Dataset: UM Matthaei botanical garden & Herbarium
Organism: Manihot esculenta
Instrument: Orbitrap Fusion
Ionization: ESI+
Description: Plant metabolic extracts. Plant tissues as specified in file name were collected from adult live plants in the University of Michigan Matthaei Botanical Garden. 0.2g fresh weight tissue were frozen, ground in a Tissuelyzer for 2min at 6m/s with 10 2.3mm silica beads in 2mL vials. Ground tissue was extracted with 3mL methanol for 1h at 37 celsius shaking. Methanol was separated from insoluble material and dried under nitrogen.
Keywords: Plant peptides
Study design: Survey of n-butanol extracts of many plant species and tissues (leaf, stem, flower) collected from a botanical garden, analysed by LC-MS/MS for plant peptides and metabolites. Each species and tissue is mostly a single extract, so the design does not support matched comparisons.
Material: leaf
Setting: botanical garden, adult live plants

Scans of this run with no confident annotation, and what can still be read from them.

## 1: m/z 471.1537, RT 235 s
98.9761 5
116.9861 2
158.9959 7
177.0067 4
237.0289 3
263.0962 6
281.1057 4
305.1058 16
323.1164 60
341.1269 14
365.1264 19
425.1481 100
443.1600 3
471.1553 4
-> Losses from the precursor: CH2O2 to 425.1481. Tentative formulas, best first: C19H27N4O8S+ 0.14.

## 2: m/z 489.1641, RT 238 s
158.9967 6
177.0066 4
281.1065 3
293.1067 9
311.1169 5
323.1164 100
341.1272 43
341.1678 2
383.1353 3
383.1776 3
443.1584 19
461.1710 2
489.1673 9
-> Losses from the precursor: CH2O2 to 443.1584. Tentative formulas, best first: C19H29N4O9S+ 0.14.

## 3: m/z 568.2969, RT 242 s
85.0289 13 C4H5O2+
93.0702 7 C7H9+
121.1011 6 C9H13+
129.9087 6
133.1013 11 C10H13+
141.0912 8 C8H13O2+
145.0497 14 C6H9O4+
149.1325 6 C11H17+
155.1054 10
191.1430 25 C13H19O+
209.1536 100 C13H21O2+
337.1785 12
451.4907 7
537.6127 7
-> Best ion formula, uncertain: C25H46NO13+.

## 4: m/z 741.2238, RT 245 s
62.9894 3
71.0498 10 C4H7O+
72.0251 3
78.9497 3
85.0289 14 C4H5O2+
129.0548 6 C6H9O3+
287.0548 100 C15H11O6+
336.1213 4
337.1800 5 C22H25O3+
406.3202 4
479.1080 4
560.5531 4
-> [M+H]+ of C33H40O19; a weak lead is CC1OC(Oc2c(-c3ccc(O)cc3)oc3cc(OC4OC(CO)C(O)C(O)C4OC4OC(C)C(O)C(O)C4O)cc(O)c3c2=O)C(O)C(O)C1O or something close to it. Likely class: Flavonoids.
Ranked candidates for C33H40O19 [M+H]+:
  Kaempferol-3-Glucoside-2''-Rhamnoside-7-Rhamnoside, CC1OC(Oc2cc(O)c3c(=O)c(OC4OC(CO)C(O)C(O)C4OC4OC(C)C(O)C(O)C4O)c(-c4ccc(O)cc4)oc3c2)C(O)C(O)C1O (16%)
  CC1OC(Oc2cc(O)c3c(=O)c(OC4OC(C)C(O)C(O)C4OC4OC(CO)C(O)C(O)C4O)c(-c4ccc(O)cc4)oc3c2)C(O)C(O)C1O (10%)
  CC1OC(Oc2c(-c3ccc(O)cc3)oc3cc(OC4OC(CO)C(O)C(O)C4OC4OC(C)C(O)C(O)C4O)cc(O)c3c2=O)C(O)C(O)C1O (9%)
  CC1OC(Oc2cc(O)c3c(=O)c(OC4OC(C)C(OC5OC(CO)C(O)C(O)C5O)C(O)C4O)c(-c4ccc(O)cc4)oc3c2)C(O)C(O)C1O (8%)
  not listed (57%)

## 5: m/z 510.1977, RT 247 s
55.0413 2
87.1066 3
97.0286 5 C5H5O2+
109.0293 3
127.0397 5 C6H7O3+
136.0393 100 C7H6NO2+
154.0498 37 C7H8NO3+
280.0814 33 C13H14NO6+
298.0919 23 C13H16NO7+
351.3378 3
371.0127 4
407.7381 3
-> C24H32NO11+; most likely C24H31NO11 as [M+H]+. No structure assigned. A better scan would help confirm this.

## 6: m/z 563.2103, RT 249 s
56.9081 2
171.8362 3
201.0357 3
203.0521 16 C6H12NaO6+
257.8338 3
337.1638 6
337.1991 4 C17H30NaO5+
353.1326 3
477.3566 3
501.0158 3
563.2097 100 C26H36NaO12+ precursor
-> Best ion formula, uncertain: C26H36NaO12+.

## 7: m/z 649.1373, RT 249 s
61.0207 3
64.0466 3
92.0511 3
189.9570 4
331.0995 43 C12H20NaO9+
341.0292 4 C17H9O8+
476.2567 4
649.1373 100 C27H30NaO17+ precursor
-> [M+Na]+ of C27H30O17; a weak lead is myricetin-3-rutinoside, CC1OC(OCC2OC(Oc3c(-c4cc(O)c(O)c(O)c4)oc4cc(O)cc(O)c4c3=O)C(O)C(O)C2O)C(O)C(O)C1O or something close to it. Likely class: Flavonoids.
Ranked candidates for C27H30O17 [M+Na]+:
  myricetin-3-rutinoside, CC1OC(OCC2OC(Oc3c(-c4cc(O)c(O)c(O)c4)oc4cc(O)cc(O)c4c3=O)C(O)C(O)C2O)C(O)C(O)C1O (28%)
  CC1OC(OCC2OC(Oc3cc(O)c4c(=O)c(O)c(-c5cc(O)c(O)c(O)c5)oc4c3)C(O)C(O)C2O)C(O)C(O)C1O (12%)
  myricetin-O-hexosyl-deoxyhexoside, CC1OC(OC2C(Oc3c(-c4cc(O)c(O)c(O)c4)oc4cc(O)cc(O)c4c3=O)OC(CO)C(O)C2O)C(O)C(O)C1O (9%)
  CC1OC(Oc2c(-c3cc(O)c(O)c(O)c3)oc3cc(O)cc(O)c3c2=O)C(O)C(OC2OC(CO)C(O)C(O)C2O)C1O (7%)
  myricetin 3-O-[beta-glucosyl-(1->2)-rhamnoside], CC1OC(Oc2c(-c3cc(O)c(O)c(O)c3)oc3cc(O)cc(O)c3c2=O)C(OC2OC(CO)C(O)C(O)C2O)C(O)C1O (5%)
  not listed (39%)

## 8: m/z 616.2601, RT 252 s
67.0863 6
89.1100 6
101.9402 5
149.0605 10 C9H9O2+
161.0601 21 C10H9O2+
177.0550 15 C10H9O3+
181.0865 17 C10H13O3+
191.0707 16 C11H11O3+
193.0862 12 C11H13O3+
209.0806 100 C11H13O4+
272.9895 6
327.7646 8
532.8840 8
532.9603 7
-> [M+NH4]+ of C28H38O14; a weak lead is COc1cc(C=CCO)cc(OC)c1OC(CO)C(O)c1cc(OC)c(OC2OC(CO)C(O)C(O)C2O)c(OC)c1 or something close to it. Likely class: Lignan glycosides.
Ranked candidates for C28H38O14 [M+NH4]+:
  COc1cc(C=CCO)cc(OC)c1OC(CO)C(O)c1cc(OC)c(OC2OC(CO)C(O)C(O)C2O)c(OC)c1 (11%)
  COc1cc(C(O)C(COC2OC(CO)C(O)C(O)C2O)Oc2c(OC)cc(C=CCO)cc2OC)cc(OC)c1O (9%)
  COc1cc(C(O)C(CO)Oc2c(OC)cc(C=CCOC3OC(CO)C(O)C(O)C3O)cc2OC)cc(OC)c1O (4%)
  COc1cc(C(O)C(COC2C(O)OC(CO)C(O)C2O)Oc2c(OC)cc(C=CCO)cc2OC)cc(OC)c1O (3%)
  not listed (73%)

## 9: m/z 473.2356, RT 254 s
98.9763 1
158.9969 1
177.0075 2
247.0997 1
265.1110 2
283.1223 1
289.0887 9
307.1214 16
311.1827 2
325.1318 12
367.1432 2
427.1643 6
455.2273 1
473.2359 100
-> The ion is C21H38NaO10+. A better scan would help confirm this.

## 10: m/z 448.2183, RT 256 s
57.0343 4 C3H5O+
71.0498 45 C4H7O+
75.0447 5 C3H7O2+
83.0497 5 C5H7O+
85.0289 100 C4H5O2+
97.0288 3
111.0443 6 C6H7O2+
127.0391 8 C6H7O3+
129.0547 70 C6H9O3+
145.0495 11 C6H9O4+
147.0651 31 C6H11O4+
163.0600 4
164.0918 9 C6H14NO4+
255.0866 3
-> [M+NH4]+ of C20H30O10; a weak lead is CC1OC(OC2C(O)C(CO)OC(OCCc3ccccc3)C2O)C(O)C(O)C1O or something close to it. Likely class: Organooxygen compounds.
Ranked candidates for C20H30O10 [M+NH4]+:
  2-Phenylethyl D-rutinoside, CC1OC(OCC2OC(OCCc3ccccc3)C(O)C(O)C2O)C(O)C(O)C1O (30%)
  CC1OC(OC2C(O)C(CO)OC(OCCc3ccccc3)C2O)C(O)C(O)C1O (5%)
  CC1OC(OC2C(OCCc3ccccc3)OC(CO)C(O)C2O)C(O)C(O)C1O (4%)
  not listed (61%)

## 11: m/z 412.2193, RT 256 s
57.0342 4 C3H5O+
69.0342 17 C4H5O+
85.0289 33 C4H5O2+
87.0445 32 C4H7O2+
91.0393 3
97.0288 38 C5H5O2+
115.0392 88 C5H7O3+
127.0390 11 C6H7O3+
133.0495 100 C5H9O4+
145.0495 32 C6H9O4+
150.0761 14 C5H12NO4+
163.0602 8 C6H11O5+
167.1067 5 C10H15O2+
277.0919 4
-> [M+NH4]+ of C17H30O10; a weak lead is CC(C)=CCCOC1OC(COC2OCC(O)(CO)C2O)C(O)C(O)C1O or something close to it. Likely class: Fatty Acyls.

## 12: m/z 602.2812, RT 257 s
151.0753 6 C9H11O2+
163.0753 25 C10H11O2+
167.0702 100 C9H11O3+
177.0909 4 C11H13O2+
179.0700 6 C10H11O3+
181.0860 7 C10H13O3+
193.0860 34 C11H13O3+
200.0438 8
233.1174 7 C14H17O3+
237.1108 7
323.1275 5 C20H19O4+
355.1535 24
387.1801 21
405.1907 36 C22H29O7+ (C6H15NO6 lost)
-> [M+NH4]+ of C28H40O13; a weak lead is COc1cc(CC(CO)C(COC2OC(CO)C(O)C(O)C2O)Cc2cc(OC)c(O)c(OC)c2)cc(OC)c1O or something close to it. Likely class: Lignan glycosides.
Ranked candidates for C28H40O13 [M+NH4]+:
  COc1cc(CC(CO)C(COC2OC(CO)C(O)C(O)C2O)Cc2cc(OC)c(O)c(OC)c2)cc(OC)c1O (23%)
  COCC(Cc1cc(OC)c(O)c(OC)c1)C(COC1OC(CO)C(O)C(O)C1O)Cc1cc(O)c(O)c(OC)c1 (4%)
  COc1cc(CC(CO)C(CO)Cc2cc(OC)c(OC3OC(CO)C(O)C(O)C3O)c(OC)c2)cc(OC)c1O (3%)
  not listed (70%)

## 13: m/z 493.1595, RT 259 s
158.9960 2
177.0540 3
219.0170 7
219.1010 2
237.0281 8
301.0956 73 C16H15NO5+•
319.1062 100 C16H17NO6+•
342.1214 2
361.1549 6 C22H21N2O3+ (C4H4O5 lost)
373.1186 2
387.1326 9 C23H19N2O4+ (C3H6O4 lost)
429.1403 3
447.1538 37 C25H23N2O6+ (CH2O2 lost)
493.1565 4 C26H25N2O8+ precursor
-> Best ion formula, uncertain: C26H25N2O8+. A better scan would help confirm this.

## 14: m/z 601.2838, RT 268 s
73.9331 5
134.8230 6
337.1789 11
421.2186 9 C21H34NaO7+ (C6H12O6 lost)
423.2346 37 C21H36NaO7+ (C6H10O6 lost)
501.4624 6
601.2804 100 C27H46NaO13+ precursor
-> C27H46NaO13+; most likely C27H46O13 as [M+Na]+. No structure assigned. Likely class: Prenol lipids. A better scan would help confirm this.

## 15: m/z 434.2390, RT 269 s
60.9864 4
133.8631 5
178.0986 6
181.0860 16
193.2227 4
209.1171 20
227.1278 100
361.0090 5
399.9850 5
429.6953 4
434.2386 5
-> Tentative formulas, best first: C20H36NO9+ 0.49.
